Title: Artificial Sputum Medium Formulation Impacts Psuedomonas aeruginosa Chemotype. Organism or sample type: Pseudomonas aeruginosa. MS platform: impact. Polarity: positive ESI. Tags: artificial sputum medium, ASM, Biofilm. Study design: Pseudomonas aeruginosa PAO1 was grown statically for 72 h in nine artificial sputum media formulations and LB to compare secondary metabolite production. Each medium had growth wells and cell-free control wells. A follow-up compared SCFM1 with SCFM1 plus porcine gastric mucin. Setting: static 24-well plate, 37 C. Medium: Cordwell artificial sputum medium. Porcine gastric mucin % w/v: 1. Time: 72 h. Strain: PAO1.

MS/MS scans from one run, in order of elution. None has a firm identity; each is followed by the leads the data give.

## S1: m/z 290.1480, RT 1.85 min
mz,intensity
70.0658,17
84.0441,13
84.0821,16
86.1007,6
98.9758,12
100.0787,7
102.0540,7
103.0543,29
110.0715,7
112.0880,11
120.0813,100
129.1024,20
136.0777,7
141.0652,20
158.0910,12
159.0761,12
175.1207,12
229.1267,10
Tentative composition C15H20N3O3+. Class: Carboxylic acids and derivatives.
Peak formulas, by exact mass: 159.0761 C6H11N2O3+ | 158.0910 C6H12N3O2+ | 141.0652 C6H9N2O2+ | 129.1024 C6H13N2O+ | 120.0813 C8H10N+ | 110.0715 C5H8N3+ | 103.0543 C8H7+ | 102.0540 C4H8NO2+ | 84.0441 C4H6NO+ | 70.0658 C4H8N+

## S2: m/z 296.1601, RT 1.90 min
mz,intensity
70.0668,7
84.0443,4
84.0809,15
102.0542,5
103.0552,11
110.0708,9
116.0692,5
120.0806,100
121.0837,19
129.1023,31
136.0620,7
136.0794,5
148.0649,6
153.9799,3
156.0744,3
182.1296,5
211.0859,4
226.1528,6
Tentative composition C14H22N3O4+. This scan alone may not settle the call.
Peak formulas, by exact mass: 226.1528 C11H20N3O2+ (loss of C3H2O2) | 129.1023 C6H13N2O+ | 120.0806 C8H10N+ | 116.0692 C5H10NO2+ | 110.0708 C5H8N3+ | 102.0542 C4H8NO2+ | 84.0809 C5H10N+

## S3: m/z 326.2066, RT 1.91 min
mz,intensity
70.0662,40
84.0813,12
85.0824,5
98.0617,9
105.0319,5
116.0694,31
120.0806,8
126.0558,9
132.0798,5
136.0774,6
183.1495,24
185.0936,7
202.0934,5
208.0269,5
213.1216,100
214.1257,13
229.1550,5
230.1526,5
[M+H]+ of C16H27N3O4; a weak lead is Ile-Pro-Pro, CCC(C)C(N)C(=O)N1CCCC1C(=O)N1CCCC1C(=O)O or something close to it. Class: Polypeptides.
Peak formulas, by exact mass: 230.1526 C15H20NO+ (loss of CH8N2O3) | 229.1550 C11H21N2O3+ (loss of C5H7NO) | 213.1216 C10H17N2O3+ | 183.1495 C10H19N2O+ | 132.0798 C9H10N+ | 120.0806 C8H10N+ | 116.0694 C5H10NO2+ | 84.0813 C5H10N+
Possible structures for C16H27N3O4 [M+H]+ (probability): Ile-Pro-Pro, CCC(C)C(N)C(=O)N1CCCC1C(=O)N1CCCC1C(=O)O (0.33) | Leu-Pro-Pro, CC(C)CC(N)C(=O)N1CCCC1C(=O)N1CCCC1C(=O)O (0.30) | something else (0.37)

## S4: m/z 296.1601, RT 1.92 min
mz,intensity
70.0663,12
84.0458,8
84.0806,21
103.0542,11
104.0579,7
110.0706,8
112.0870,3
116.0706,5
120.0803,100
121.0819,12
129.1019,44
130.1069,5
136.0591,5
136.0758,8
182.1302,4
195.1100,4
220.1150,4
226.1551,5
Tentative composition C14H22N3O4+. This scan alone may not settle the call.
Peak formulas, by exact mass: 136.0758 C8H10NO+ | 136.0591 C4H10NO4+ | 129.1019 C6H13N2O+ | 120.0803 C8H10N+ | 116.0706 C5H10NO2+ | 110.0706 C5H8N3+ | 103.0542 C8H7+ | 84.0806 C5H10N+

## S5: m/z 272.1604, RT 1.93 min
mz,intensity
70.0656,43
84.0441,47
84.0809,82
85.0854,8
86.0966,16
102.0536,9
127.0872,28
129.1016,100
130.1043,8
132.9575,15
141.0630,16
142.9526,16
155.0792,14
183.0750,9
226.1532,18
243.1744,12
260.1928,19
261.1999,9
Tentative composition C12H22N3O4+.
Peak formulas, by exact mass: 226.1532 C11H20N3O2+ (loss of CH2O2) | 183.0750 C8H11N2O3+ (loss of C4H11NO) | 129.1016 C6H13N2O+ | 102.0536 C4H8NO2+ | 86.0966 C5H12N+ | 84.0809 C5H10N+ | 84.0441 C4H6NO+ | 70.0656 C4H8N+

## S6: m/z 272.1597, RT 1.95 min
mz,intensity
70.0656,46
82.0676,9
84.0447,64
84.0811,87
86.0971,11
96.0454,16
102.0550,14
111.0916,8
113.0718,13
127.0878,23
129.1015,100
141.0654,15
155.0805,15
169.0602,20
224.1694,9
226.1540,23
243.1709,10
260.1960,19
Tentative composition C12H22N3O4+.
Peak formulas, by exact mass: 226.1540 C11H20N3O2+ (loss of CH2O2) | 169.0602 C7H9N2O3+ | 155.0805 C7H11N2O2+ | 141.0654 C6H9N2O2+ | 129.1015 C6H13N2O+ | 111.0916 C6H11N2+ | 102.0550 C4H8NO2+ | 84.0811 C5H10N+ | 84.0447 C4H6NO+ | 70.0656 C4H8N+

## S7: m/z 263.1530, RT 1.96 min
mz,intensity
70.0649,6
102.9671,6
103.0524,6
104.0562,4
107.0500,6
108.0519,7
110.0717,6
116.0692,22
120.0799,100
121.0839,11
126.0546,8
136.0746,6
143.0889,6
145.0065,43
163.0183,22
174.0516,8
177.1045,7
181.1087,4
Fragments with one fitting formula: 120.0799 C8H10N+, 116.0692 C5H10NO2+, 70.0649 C4H8N+. Commonly read as 120.0799 (phenylalanine immonium), though other structures fit. No formula scored well. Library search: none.

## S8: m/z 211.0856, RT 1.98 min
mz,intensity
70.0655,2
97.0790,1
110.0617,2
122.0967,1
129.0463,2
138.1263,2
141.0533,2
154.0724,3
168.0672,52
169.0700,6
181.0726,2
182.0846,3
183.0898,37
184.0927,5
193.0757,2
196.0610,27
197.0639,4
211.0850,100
Ion formula C13H11N2O+; adduct and structure open. This scan alone may not settle the call.
